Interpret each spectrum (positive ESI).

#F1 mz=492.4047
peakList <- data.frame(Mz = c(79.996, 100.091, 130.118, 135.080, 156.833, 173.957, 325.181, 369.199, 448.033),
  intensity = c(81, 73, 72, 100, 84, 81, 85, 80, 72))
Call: Tentative composition C30H54NO4+. This scan alone may not settle the call. Much of the strong signal is not assigned to this ion. Retention time: 18.3 min. Energy setting: 23.

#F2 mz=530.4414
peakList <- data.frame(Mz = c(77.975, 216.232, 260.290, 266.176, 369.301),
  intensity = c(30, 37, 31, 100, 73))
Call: Ion formula C30H60NO6+; adduct and structure open. Retention time: 18.3 min. Energy setting: 23.

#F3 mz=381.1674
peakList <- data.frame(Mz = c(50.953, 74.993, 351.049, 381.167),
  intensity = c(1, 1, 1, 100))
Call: Tentative composition C21H26NaO5+. This ion alone may not settle the call. Retention time: 18.3 min. Energy setting: 23.

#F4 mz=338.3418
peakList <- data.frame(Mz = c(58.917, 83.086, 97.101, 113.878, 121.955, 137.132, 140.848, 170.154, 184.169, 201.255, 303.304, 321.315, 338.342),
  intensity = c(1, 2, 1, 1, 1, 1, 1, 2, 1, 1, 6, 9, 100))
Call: Tentatively the lipid FA 22:1 amide (C22H43NO, [M+H]+). Retention time: 18.3 min. Energy setting: 23.
Peak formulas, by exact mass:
  m/z 83.086 C6H11+
  m/z 97.101 C7H13+
  m/z 137.132 C10H17+
  m/z 170.154 C10H20NO+
  m/z 184.169 C11H22NO+
  m/z 303.304 C22H39+ (loss of H2O + NH3)
  m/z 321.315 C22H41O+ (loss of NH3)
  m/z 338.342 C22H44NO+ precursor

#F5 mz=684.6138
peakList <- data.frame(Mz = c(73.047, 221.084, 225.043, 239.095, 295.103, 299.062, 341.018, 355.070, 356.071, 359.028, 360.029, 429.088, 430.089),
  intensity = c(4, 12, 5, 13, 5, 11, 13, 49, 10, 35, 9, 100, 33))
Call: Likely siloxane background ion. The spectrum may be mixed. Retention time: 18.3 min. Energy setting: 23.

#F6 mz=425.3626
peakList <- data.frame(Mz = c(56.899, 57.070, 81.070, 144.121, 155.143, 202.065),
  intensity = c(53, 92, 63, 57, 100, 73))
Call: Ion formula C26H49O4+; adduct and structure open. This scan alone may not settle the call. Retention time: 18.3 min. Energy setting: 23.
Peak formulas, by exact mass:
  m/z 57.070 C4H9+
  m/z 81.070 C6H9+
  m/z 155.143 C10H19O+

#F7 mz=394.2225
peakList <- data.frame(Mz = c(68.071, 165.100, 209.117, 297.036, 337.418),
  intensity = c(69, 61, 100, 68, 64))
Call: Tentative composition C21H32NO6+. Retention time: 18.3 min. Energy setting: 23.

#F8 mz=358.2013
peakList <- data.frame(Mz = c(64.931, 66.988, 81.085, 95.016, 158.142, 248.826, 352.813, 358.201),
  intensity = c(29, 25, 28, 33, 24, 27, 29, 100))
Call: Tentative composition C21H28NO4+. This scan alone may not settle the call. Retention time: 18.3 min. Energy setting: 23.

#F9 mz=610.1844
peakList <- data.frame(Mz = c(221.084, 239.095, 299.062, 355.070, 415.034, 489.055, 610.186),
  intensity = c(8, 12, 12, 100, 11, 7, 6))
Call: Likely siloxane background ion. Retention time: 18.3 min. Energy setting: 23.

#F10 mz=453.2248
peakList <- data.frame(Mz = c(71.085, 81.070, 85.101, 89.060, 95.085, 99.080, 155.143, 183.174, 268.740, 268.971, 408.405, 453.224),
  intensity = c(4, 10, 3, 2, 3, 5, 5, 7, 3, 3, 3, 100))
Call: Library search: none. Ranked ion formulas (unconfirmed): C20H38O9P+ 0.62; C25H34NaO6+ 0.30. Top candidate: [M+H]+ of C20H37O9P. If C20H38O9P+: peaks explained: 183.174 C12H23O+, 155.143 C10H19O+, 99.080 C6H11O+, 95.085 C7H11+, 89.060 C4H9O2+, 85.101 C6H13+, 81.070 C6H9+, 71.085 C5H11+. The spectrum may be mixed. Retention time: 18.3 min. Energy setting: 23.

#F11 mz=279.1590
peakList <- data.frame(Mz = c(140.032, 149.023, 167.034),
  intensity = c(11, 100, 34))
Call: Ion C16H23O4+, likely [M+H]+ of C16H22O4; structure open. Class: Benzene and substituted derivatives. Retention time: 18.3 min. Energy setting: 23.
Peak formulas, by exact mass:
  m/z 149.023 C8H5O3+
  m/z 167.034 C8H7O4+
Possible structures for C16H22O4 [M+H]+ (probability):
  30% Diisobutyl phthalate, CC(C)COC(=O)c1ccccc1C(=O)OCC(C)C
  5% Octyl hydrogen phthalate, CCCCCCCCOC(=O)c1ccccc1C(=O)O
  4% MEHP, CCCCC(CC)COC(=O)c1ccccc1C(=O)O
  61% other

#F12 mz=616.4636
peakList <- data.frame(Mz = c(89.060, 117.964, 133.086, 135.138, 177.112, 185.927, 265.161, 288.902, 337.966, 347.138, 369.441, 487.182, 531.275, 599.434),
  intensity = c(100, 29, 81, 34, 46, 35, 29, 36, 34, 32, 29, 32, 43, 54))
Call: Tentative composition C30H66NO11+. The spectrum may be mixed. Retention time: 18.3 min. Energy setting: 23.

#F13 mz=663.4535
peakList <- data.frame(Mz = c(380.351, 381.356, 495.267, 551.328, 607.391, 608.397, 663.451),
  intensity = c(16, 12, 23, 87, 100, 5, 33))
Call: [M+H]+ of C42H63O4P, probably Tris(2,4-di-tert-butylphenyl)phosphate, CC(C)(C)c1ccc(OP(=O)(Oc2ccc(C(C)(C)C)cc2C(C)(C)C)Oc2ccc(C(C)(C)C)cc2C(C)(C)C)c(C(C)(C)C)c1. Class: Organic phosphoric acids and derivatives. Retention time: 18.3 min. Energy setting: 23.
Peak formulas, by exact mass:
  m/z 495.267 C30H40O4P+
  m/z 551.328 C34H48O4P+
  m/z 607.391 C38H56O4P+ (loss of C4H8)
  m/z 663.451 C42H64O4P+ precursor
Possible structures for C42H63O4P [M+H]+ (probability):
  78% Tris(2,4-di-tert-butylphenyl)phosphate, CC(C)(C)c1ccc(OP(=O)(Oc2ccc(C(C)(C)C)cc2C(C)(C)C)Oc2ccc(C(C)(C)C)cc2C(C)(C)C)c(C(C)(C)C)c1
  22% other

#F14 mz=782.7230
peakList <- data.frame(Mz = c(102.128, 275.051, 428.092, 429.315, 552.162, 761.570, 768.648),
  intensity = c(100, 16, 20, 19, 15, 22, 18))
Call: Tentative composition C48H96NO6+. Retention time: 18.3 min. Energy setting: 23.

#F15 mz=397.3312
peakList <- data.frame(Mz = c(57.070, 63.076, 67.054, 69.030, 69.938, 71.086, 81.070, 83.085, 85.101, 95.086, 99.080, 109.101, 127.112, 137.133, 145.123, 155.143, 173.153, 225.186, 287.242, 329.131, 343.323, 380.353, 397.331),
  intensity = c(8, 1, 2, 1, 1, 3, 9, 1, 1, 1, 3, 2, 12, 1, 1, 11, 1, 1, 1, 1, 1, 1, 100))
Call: Ion formula C24H45O4+; adduct and structure open. Class: Fatty Acyls. Retention time: 18.3 min. Energy setting: 23.
Peak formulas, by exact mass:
  m/z 57.070 C4H9+
  m/z 67.054 C5H7+
  m/z 71.086 C5H11+
  m/z 81.070 C6H9+
  m/z 83.085 C6H11+
  m/z 85.101 C6H13+
  m/z 95.086 C7H11+
  m/z 99.080 C6H11O+
  m/z 109.101 C8H13+
  m/z 127.112 C8H15O+
  m/z 137.133 C10H17+
  m/z 145.123 C8H17O2+
  m/z 155.143 C10H19O+
  m/z 173.153 C10H21O2+
  m/z 225.186 C14H25O2+
  m/z 397.331 C24H45O4+ precursor
Possible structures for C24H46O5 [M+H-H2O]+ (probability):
  18% [2-(hydroxymethyl)-2-(octanoyloxymethyl)butyl] decanoate, CCCCCCCCCC(=O)OCC(CC)(CO)COC(=O)CCCCCCC
  82% other

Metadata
Sample origin: Homo sapiens
Acquired on: Thermo Orbitrap Exploris 240
Material: cultured fibroblast cells
Treatment: HCMV infection (TB40/E-GFP)
Strain: HFF-hTERT fibroblasts
Time: 72 hours post infection
Sample: sample source: Primary human fibroblast cells (HFF); chromatography: Reversed phase; Phenomenex Kinetex C18 (100 x 2.1mm,2.6um)
Project: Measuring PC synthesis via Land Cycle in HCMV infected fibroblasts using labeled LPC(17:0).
